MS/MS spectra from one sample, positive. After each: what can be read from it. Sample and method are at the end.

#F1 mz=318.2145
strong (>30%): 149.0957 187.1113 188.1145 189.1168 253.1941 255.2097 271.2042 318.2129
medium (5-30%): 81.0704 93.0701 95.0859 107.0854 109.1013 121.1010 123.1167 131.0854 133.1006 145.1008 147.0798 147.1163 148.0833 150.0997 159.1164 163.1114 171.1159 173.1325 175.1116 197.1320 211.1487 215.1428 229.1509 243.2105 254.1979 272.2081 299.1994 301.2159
By mass alone: 163.1114 C11H15O+, 147.1163 C11H15+, 133.1006 C10H13+, 123.1167 C9H15+, 121.1010 C9H13+, 109.1013 C8H13+, 107.0854 C8H11+, 95.0859 C7H11+, 93.0701 C7H9+, 81.0704 C6H9+. No formula scored well. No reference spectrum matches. Eluted at 584 s.

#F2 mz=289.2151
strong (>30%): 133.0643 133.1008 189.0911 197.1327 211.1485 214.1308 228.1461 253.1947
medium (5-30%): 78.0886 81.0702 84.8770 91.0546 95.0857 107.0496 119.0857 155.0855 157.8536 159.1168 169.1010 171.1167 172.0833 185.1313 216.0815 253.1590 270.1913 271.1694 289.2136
Ion C19H29O2+, likely [M+H]+ of C19H28O2; structure open. Eluted at 584 s.
Annotated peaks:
- 289.2136 precursor
- 253.1947 C19H25+ (2 H2O lost)
- 211.1485 C16H19+ (C3H10O2 lost)
- 189.0911 C12H13O2+
- 185.1313 C14H17+
- 171.1167 C13H15+
- 159.1168 C12H15+
- 155.0855 C12H11+
- 133.1008 C10H13+
- 133.0643 C9H9O+
- 119.0857 C9H11+
- 107.0496 C7H7O+
- 95.0857 C7H11+
- 91.0546 C7H7+
- 81.0702 C6H9+

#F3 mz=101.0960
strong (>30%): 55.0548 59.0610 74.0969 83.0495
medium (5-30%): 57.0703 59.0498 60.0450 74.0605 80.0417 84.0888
Ion C6H13O+, likely [M+H]+ of C6H12O; structure open. Some main peaks are unassigned, so the spectrum may be mixed. Eluted at 585 s.

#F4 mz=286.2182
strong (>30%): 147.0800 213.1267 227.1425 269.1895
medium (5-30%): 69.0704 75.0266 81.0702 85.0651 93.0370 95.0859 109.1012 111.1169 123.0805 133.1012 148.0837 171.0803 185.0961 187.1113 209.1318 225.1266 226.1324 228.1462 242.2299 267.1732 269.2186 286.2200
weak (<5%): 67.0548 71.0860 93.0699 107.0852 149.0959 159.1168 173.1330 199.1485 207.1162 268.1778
By mass alone: 133.1012 C10H13+, 123.0805 C8H11O+, 111.1169 C8H15+, 109.1012 C8H13+, 95.0859 C7H11+, 85.0651 C5H9O+, 81.0702 C6H9+, 69.0704 C5H9+. No formula scored well. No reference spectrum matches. Eluted at 585 s.

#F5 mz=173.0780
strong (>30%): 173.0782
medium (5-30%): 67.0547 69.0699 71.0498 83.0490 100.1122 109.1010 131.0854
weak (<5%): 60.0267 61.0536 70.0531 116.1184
Tentative composition C6H14NaO4+. This scan alone may not settle the call. Eluted at 586 s.

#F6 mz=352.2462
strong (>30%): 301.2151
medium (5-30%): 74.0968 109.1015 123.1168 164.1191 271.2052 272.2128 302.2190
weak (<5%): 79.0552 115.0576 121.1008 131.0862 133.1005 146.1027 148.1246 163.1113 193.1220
Ion C20H34NO4+, likely [M+NH4]+ of C20H30O4; structure open. Eluted at 587 s.

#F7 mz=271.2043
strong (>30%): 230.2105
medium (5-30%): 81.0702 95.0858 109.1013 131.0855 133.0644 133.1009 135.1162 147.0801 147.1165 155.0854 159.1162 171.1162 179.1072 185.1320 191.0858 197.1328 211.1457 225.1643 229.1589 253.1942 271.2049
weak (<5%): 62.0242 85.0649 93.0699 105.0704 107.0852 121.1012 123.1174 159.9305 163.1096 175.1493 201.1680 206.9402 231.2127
The ion is C19H27O+. Eluted at 588 s.

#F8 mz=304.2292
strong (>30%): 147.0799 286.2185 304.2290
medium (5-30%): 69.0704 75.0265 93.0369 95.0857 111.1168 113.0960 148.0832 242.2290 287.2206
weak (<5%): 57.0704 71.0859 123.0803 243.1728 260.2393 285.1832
Losses from the precursor: H2O to 286.2185. Candidate ion formulas, none certain: C16H34NO2S+ (score 0.58, explains 76%). If right, neutral C16H33NO2S, [M+H]+. Under C16H34NO2S+: main product ions: 286.2185 C16H32NOS+, 260.2393 C15H34NS+, 113.0960 C7H13O+, 111.1168 C8H15+, 95.0857 C7H11+, 93.0369 C3H9OS+, 75.0265 C3H7S+, 69.0704 C5H9+. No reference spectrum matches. Eluted at 589 s.

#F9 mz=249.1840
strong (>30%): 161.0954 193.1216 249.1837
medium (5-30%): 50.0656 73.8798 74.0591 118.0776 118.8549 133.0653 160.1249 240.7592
Ion C16H25O2+, likely [M+H]+ of C16H24O2; structure open. Eluted at 589 s.
Annotated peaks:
- 249.1837 precursor
- 193.1216 C12H17O2+ (C4H8 lost)
- 161.0954 C11H13O+ (C5H12O lost)
- 133.0653 C9H9O+
- 118.0776 C9H10+•
Ranked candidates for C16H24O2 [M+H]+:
- methyl 3,5-ditert-butylbenzoate, COC(=O)c1cc(C(C)(C)C)cc(C(C)(C)C)c1, p=15%
- pentyl 4-tert-butylbenzoate, CCCCCOC(=O)c1ccc(C(C)(C)C)cc1, p=3%
- not listed, p=82%

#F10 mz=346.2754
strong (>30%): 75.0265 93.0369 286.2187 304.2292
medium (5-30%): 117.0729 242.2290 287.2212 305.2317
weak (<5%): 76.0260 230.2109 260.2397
Losses from the precursor: C3H6 to 304.2292. Candidate ion formulas, none certain: C19H40NO2S+ (score 0.63, explains 81%). If right, neutral C19H39NO2S, [M+H]+. Under C19H40NO2S+: assigned ions: 304.2292 C16H34NO2S+, 286.2187 C16H32NOS+, 230.2109 C13H28NO2+, 117.0729 C6H13S+, 93.0369 C3H9OS+, 75.0265 C3H7S+. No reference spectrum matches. Eluted at 590 s.

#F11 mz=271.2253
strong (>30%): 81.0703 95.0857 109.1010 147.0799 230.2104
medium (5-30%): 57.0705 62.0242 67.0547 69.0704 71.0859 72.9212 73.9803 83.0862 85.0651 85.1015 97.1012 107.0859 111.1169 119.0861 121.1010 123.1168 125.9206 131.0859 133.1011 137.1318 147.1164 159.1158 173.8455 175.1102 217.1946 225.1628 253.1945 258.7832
Ion C16H31O3+, likely [M+H]+ of C16H30O3; structure open. Eluted at 591 s.
Annotated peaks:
- 217.1946 C16H25+ (3 H2O lost)
- 147.1164 C11H15+
- 137.1318 C10H17+
- 133.1011 C10H13+
- 131.0859 C10H11+
- 123.1168 C9H15+
- 121.1010 C9H13+
- 119.0861 C9H11+
- 111.1169 C8H15+
- 109.1010 C8H13+
- 107.0859 C8H11+
- 97.1012 C7H13+
- 95.0857 C7H11+
- 85.1015 C6H13+
- 85.0651 C5H9O+
- 83.0862 C6H11+
- 81.0703 C6H9+
- 71.0859 C5H11+
- 69.0704 C5H9+
- 67.0547 C5H7+
- 57.0705 C4H9+

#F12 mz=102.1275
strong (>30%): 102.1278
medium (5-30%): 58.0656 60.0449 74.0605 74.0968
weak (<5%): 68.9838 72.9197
Likely Triethylamine, CCN(CC)CC (C6H15N, [M+H]+). Likely class: Organonitrogen compounds. Eluted at 591 s.
Annotated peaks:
- 102.1278 precursor
- 74.0968 C4H12N+ (C2H4 lost)
- 58.0656 C3H8N+ (C3H8 lost)
Ranked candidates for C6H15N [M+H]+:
- Triethylamine, CCN(CC)CC, p=80%
- not listed, p=20%

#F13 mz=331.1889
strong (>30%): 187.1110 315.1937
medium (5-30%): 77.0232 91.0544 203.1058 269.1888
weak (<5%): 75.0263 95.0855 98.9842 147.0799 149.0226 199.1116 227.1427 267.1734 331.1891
The ion is C20H27O4+. Eluted at 591 s.

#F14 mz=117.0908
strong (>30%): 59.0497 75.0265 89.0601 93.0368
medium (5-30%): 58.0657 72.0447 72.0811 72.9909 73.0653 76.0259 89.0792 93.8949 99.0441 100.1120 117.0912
Tentative composition C6H13O2+. May be an in-source fragment. Some main peaks are unassigned, so the spectrum may be mixed. Eluted at 592 s.

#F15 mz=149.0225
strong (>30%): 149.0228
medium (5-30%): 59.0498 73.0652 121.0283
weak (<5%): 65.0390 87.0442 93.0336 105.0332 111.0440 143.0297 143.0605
The ion is C8H5O3+. Eluted at 594 s.

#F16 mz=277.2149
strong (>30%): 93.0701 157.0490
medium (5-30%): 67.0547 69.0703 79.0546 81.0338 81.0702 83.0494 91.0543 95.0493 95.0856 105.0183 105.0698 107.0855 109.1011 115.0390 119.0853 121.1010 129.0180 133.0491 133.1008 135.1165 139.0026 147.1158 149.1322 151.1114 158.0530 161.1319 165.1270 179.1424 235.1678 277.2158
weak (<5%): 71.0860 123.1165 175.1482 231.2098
The ion is C18H29O2+. Eluted at 596 s.
Annotated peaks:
- 277.2158 precursor
- 235.1678 C15H23O2+ (C3H6 lost)
- 179.1424 C12H19O+ (C6H10O lost)
- 165.1270 C11H17O+
- 161.1319 C12H17+
- 151.1114 C10H15O+
- 149.1322 C11H17+
- 147.1158 C11H15+
- 135.1165 C10H15+
- 133.1008 C10H13+
- 121.1010 C9H13+
- 119.0853 C9H11+
- 109.1011 C8H13+
- 107.0855 C8H11+
- 105.0698 C8H9+
- 95.0856 C7H11+
- 95.0493 C6H7O+
- 93.0701 C7H9+
- 91.0543 C7H7+
- 83.0494 C5H7O+
- 81.0702 C6H9+
- 81.0338 C5H5O+
- 79.0546 C6H7+
- 69.0703 C5H9+
- 67.0547 C5H7+

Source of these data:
Listed for the study as a whole: Bacteria, Fungi
Instrument: Q Exactive Plus
Setting: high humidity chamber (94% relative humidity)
Material: building material coupon swab
Study: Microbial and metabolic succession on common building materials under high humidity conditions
